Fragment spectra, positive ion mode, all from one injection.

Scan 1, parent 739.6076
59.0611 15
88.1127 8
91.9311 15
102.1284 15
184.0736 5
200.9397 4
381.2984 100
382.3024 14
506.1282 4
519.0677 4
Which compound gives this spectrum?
Ion formula probably C42H84NaO8+. tR 6.4 min.
Peak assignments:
  381.2984 = C21H42NaO4+

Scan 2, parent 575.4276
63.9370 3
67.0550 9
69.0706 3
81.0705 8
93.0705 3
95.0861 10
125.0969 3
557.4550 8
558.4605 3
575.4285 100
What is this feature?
Fragments with one fitting formula: 95.0861 C7H11+, 93.0705 C7H9+, 81.0705 C6H9+, 69.0706 C5H9+, 67.0550 C5H7+. tR 6.7 min.

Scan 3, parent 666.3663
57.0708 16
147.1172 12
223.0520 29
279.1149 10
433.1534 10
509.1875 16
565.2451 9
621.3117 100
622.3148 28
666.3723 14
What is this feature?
Losses from the precursor: C2H7N to 621.3117. Fragments with one fitting formula: 147.1172 C11H15+, 57.0708 C4H9+. tR 6.8 min.

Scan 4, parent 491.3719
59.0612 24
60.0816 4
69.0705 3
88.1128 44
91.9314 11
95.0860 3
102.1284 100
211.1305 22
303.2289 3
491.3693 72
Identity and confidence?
Fragments with one fitting formula: 102.1284 C6H16N+, 88.1128 C5H14N+, 59.0612 C2H7N2+. tR 6.5 min.

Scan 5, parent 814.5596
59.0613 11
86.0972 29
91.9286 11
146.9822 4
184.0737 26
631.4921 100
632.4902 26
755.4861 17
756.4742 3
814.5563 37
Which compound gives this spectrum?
Probably PC 34:1;O2, C42H82NO10P, as [M+Na]+. tR 6.5 min.
Peak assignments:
  86.0972 = C5H12N+
  146.9822 = C2H5NaO4P+
  632.4902 = C36H67NNaO6+
  755.4861 = C39H73NaO10P+
  814.5563 = precursor

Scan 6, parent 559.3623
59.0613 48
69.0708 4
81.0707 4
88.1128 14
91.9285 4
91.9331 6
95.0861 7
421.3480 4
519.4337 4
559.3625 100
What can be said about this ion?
Fragments with one fitting formula: 95.0861 C7H11+, 88.1128 C5H14N+, 81.0707 C6H9+, 69.0708 C5H9+, 59.0613 C2H7N2+. tR 6.5 min.

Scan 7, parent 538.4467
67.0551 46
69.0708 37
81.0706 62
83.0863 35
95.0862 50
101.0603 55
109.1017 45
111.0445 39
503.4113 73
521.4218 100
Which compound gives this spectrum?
Ion C32H60NO5+, likely [M+NH4]+ of C32H56O5; structure open. This scan alone may not settle the call. tR 6.7 min.
Peak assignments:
  67.0551 = C5H7+
  69.0708 = C5H9+
  81.0706 = C6H9+
  83.0863 = C6H11+
  95.0862 = C7H11+
  101.0603 = C5H9O2+
  109.1017 = C8H13+
  111.0445 = C6H7O2+
  503.4113 = C32H55O4+
  521.4218 = C32H57O5+

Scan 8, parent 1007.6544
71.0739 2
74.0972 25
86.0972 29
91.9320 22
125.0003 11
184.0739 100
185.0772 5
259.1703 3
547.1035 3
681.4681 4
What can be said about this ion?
Fragments with one fitting formula: 86.0972 C5H12N+, 74.0972 C4H12N+. tR 6.5 min.

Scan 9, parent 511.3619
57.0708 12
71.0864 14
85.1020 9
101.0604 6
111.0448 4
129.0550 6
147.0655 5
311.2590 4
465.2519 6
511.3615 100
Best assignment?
Fragments with one fitting formula: 85.1020 C6H13+, 71.0864 C5H11+, 57.0708 C4H9+. Ranked ion formulas (unconfirmed): C29H51O7+ (score 0.38, explains 72%). tR 6.6 min.

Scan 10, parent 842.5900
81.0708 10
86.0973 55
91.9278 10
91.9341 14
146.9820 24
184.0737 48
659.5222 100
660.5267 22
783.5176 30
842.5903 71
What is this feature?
Tentatively the lipid PC 38:4;O2 (C46H84NO10P, [M+H]+). The call may need more than this one scan. tR 6.5 min.
Peak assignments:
  81.0708 = C6H9+
  86.0973 = C5H12N+
  184.0737 = C5H15NO4P+
  659.5222 = C41H72O4P+
  783.5176 = C43H76O10P+
  842.5903 = precursor

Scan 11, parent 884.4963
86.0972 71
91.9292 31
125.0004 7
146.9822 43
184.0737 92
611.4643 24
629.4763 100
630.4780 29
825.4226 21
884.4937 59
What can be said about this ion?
Losses from the precursor: C3H9N to 825.4226. Fragments with one fitting formula: 86.0972 C5H12N+. tR 6.5 min.

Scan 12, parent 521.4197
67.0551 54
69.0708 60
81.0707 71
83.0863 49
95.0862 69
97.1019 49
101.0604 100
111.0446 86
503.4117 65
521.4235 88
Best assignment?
Losses from the precursor: H2O to 503.4117. Ranked ion formulas (unconfirmed): C32H57O5+ (score 0.90, explains 100%). Assuming C32H57O5+: assigned ions: 503.4117 C32H55O4+, 111.0446 C6H7O2+, 101.0604 C5H9O2+, 97.1019 C7H13+, 95.0862 C7H11+, 83.0863 C6H11+, 81.0707 C6H9+, 69.0708 C5H9+, 67.0551 C5H7+. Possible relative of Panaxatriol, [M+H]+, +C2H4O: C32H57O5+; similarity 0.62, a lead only. tR 6.7 min.

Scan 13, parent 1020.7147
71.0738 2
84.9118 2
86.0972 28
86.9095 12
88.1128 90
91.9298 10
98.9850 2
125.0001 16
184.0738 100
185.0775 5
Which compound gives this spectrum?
Fragments with one fitting formula: 88.1128 C5H14N+, 86.0972 C5H12N+. tR 6.5 min.

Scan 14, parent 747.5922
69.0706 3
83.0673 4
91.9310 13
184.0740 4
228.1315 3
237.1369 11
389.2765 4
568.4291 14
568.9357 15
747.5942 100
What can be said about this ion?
Fragments with one fitting formula: 69.0706 C5H9+. tR 6.7 min.

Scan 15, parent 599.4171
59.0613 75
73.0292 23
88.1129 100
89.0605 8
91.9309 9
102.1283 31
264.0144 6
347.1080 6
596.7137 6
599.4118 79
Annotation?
Fragments with one fitting formula: 102.1283 C6H16N+, 89.0605 C4H9O2+, 88.1129 C5H14N+, 73.0292 C3H5O2+, 59.0613 C2H7N2+. tR 6.4 min.

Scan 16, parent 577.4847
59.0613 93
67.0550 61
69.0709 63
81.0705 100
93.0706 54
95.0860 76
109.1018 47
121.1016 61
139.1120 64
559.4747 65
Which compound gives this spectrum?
Tentatively the lipid FA 36:3;O4 (C36H66O6, [M+H-H2O]+). This scan alone may not settle the call. tR 6.6 min.
Peak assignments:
  67.0550 = C5H7+
  69.0709 = C5H9+
  81.0705 = C6H9+
  93.0706 = C7H9+
  95.0860 = C7H11+
  109.1018 = C8H13+
  121.1016 = C9H13+
  139.1120 = C9H15O+
  559.4747 = C36H63O4+

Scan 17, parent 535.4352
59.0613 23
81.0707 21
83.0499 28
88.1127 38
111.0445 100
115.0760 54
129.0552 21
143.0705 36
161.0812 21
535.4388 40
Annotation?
Fragments with one fitting formula: 88.1127 C5H14N+, 81.0707 C6H9+, 59.0613 C2H7N2+. tR 6.8 min.

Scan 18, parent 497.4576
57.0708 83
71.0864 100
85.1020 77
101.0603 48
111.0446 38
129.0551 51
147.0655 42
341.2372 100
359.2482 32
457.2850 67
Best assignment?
Ion formula probably C31H61O4+. Likely class: Fatty Acyls. tR 6.6 min.
Peak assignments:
  57.0708 = C4H9+
  71.0864 = C5H11+
  85.1020 = C6H13+
  101.0603 = C5H9O2+
  111.0446 = C6H7O2+
  129.0551 = C6H9O3+
  147.0655 = C6H11O4+

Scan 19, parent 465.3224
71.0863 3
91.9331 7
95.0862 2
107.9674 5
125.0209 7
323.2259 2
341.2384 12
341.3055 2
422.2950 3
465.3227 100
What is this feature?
Ion formula probably C25H46NaO6+. This scan alone may not settle the call. tR 6.7 min.

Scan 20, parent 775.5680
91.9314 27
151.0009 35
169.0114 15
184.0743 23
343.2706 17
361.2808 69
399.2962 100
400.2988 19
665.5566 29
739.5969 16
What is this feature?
Losses from the precursor: HCl to 739.5969. tR 6.7 min.

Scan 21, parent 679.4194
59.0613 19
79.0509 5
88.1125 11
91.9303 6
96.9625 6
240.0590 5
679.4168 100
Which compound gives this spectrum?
Fragments with one fitting formula: 88.1125 C5H14N+, 59.0613 C2H7N2+. tR 6.5 min.

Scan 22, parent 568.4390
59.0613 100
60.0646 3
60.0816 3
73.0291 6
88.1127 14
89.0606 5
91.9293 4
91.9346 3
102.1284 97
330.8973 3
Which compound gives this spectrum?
Fragments with one fitting formula: 102.1284 C6H16N+, 89.0606 C4H9O2+, 88.1127 C5H14N+, 73.0291 C3H5O2+, 59.0613 C2H7N2+. tR 6.5 min.

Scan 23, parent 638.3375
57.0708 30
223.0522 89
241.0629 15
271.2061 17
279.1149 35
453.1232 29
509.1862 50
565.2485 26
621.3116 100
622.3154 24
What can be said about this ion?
[M+NH4]+ of C33H50O7P2; best candidate, uncertain: CC(C)(C)c1ccc(OP2OCC3(CO2)COP(=O)(Oc2ccc(C(C)(C)C)cc2C(C)(C)C)OC3)c(C(C)(C)C)c1. tR 6.7 min.
Peak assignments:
  57.0708 = C4H9+
  241.0629 = C11H14O4P+
  271.2061 = C19H27O+
  453.1232 = C21H27O7P2+
  509.1862 = C25H35O7P2+
  565.2485 = C29H43O7P2+
  621.3116 = C33H51O7P2+
Ranked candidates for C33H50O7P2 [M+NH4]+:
  CC(C)(C)c1ccc(OP2OCC3(CO2)COP(=O)(Oc2ccc(C(C)(C)C)cc2C(C)(C)C)OC3)c(C(C)(C)C)c1, p=0.55
  none of these, p=0.45

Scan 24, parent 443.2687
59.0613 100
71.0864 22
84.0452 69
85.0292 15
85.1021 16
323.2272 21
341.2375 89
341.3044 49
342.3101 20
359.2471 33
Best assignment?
Fragments with one fitting formula: 85.1021 C6H13+, 85.0292 C4H5O2+, 84.0452 C4H6NO+, 71.0864 C5H11+, 59.0613 C2H7N2+. Ranked ion formulas (unconfirmed): C21H39N4O4S+ (score 0.21, explains 92%). tR 6.6 min.

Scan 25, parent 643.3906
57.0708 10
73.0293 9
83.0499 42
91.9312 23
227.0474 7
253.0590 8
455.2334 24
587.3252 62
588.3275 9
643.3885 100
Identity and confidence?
Fragments with one fitting formula: 73.0293 C3H5O2+, 57.0708 C4H9+. tR 6.6 min.

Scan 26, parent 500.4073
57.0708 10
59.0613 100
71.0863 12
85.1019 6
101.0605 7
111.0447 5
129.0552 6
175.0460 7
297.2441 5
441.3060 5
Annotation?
Fragments with one fitting formula: 85.1019 C6H13+, 71.0863 C5H11+, 59.0613 C2H7N2+, 57.0708 C4H9+. Ranked ion formulas (unconfirmed): C27H54N3O5+ (score 0.09, explains 73%). tR 6.6 min.

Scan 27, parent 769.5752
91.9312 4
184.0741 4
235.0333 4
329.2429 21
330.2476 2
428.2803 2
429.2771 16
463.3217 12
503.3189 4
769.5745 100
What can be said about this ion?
Ion formula probably C42H83NaO8P+. Another ion of the same compound would help confirm this. tR 6.7 min.
Peak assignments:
  184.0741 = C9H12O4+•
  503.3189 = C26H48O7P+
  769.5745 = precursor

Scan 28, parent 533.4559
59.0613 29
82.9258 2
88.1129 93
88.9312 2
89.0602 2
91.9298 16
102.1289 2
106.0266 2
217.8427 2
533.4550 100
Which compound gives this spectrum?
The ion is C32H62NaO4+. Another ion of the same compound would help confirm this. Some main peaks are unassigned, so the spectrum may be mixed. tR 6.5 min.

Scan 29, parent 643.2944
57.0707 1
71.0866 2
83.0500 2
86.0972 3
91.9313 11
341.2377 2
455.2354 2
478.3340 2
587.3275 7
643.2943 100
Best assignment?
Fragments with one fitting formula: 86.0972 C5H12N+, 71.0866 C5H11+, 57.0707 C4H9+. tR 6.7 min.

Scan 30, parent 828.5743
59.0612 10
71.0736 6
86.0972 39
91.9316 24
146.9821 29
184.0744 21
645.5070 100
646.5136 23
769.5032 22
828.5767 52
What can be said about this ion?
Tentatively the lipid PC 35:1;O2 (C43H84NO10P, [M+Na]+). tR 6.5 min.
Peak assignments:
  86.0972 = C5H12N+
  146.9821 = C2H5NaO4P+
  769.5032 = C40H75NaO10P+
  828.5767 = precursor

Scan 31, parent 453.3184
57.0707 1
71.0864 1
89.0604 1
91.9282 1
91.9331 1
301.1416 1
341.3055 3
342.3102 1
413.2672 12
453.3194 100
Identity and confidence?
Ion formula probably C24H46NaO6+. tR 6.7 min.

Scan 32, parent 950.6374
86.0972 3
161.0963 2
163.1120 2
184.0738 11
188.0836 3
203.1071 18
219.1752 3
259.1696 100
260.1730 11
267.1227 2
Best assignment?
Ion formula probably C56H88NO11+. tR 6.6 min.
Peak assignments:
  184.0738 = C9H12O4+•
  203.1071 = C13H15O2+
  259.1696 = C17H23O2+

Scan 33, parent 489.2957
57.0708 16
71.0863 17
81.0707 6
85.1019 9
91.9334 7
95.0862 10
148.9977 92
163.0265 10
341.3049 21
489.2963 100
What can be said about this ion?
Ion C23H47NaO7P+, likely [M+Na]+ of C23H47O7P; structure open. Likely class: Glycerophospholipids. tR 6.6 min.
Peak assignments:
  57.0708 = C4H9+
  71.0863 = C5H11+
  81.0707 = C6H9+
  85.1019 = C6H13+
  95.0862 = C7H11+
  148.9977 = C2H7NaO4P+
  341.3049 = C21H41O3+
  489.2963 = precursor
Ranked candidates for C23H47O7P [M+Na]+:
  CCCCCCCCCCCCCCCCCC(=O)OCC(O)COP(=O)(OC)OC (in silico), p=0.13
  CCCCCCCCCCCCCCCCCC(=O)OCC(O)COP(=O)(O)OCC (in silico), p=0.07
  none of these, p=0.80

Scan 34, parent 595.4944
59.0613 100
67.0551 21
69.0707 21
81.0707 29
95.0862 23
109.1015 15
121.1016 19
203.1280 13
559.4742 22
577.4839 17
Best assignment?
Ion formula probably C36H67O6+. tR 6.5 min.
Peak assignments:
  67.0551 = C5H7+
  69.0707 = C5H9+
  81.0707 = C6H9+
  95.0862 = C7H11+
  109.1015 = C8H13+
  121.1016 = C9H13+
  203.1280 = C10H19O4+
  559.4742 = C36H63O4+
  577.4839 = C36H65O5+

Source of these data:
Organism: Homo sapiens
Acquired on: Q-Exactive
Preparation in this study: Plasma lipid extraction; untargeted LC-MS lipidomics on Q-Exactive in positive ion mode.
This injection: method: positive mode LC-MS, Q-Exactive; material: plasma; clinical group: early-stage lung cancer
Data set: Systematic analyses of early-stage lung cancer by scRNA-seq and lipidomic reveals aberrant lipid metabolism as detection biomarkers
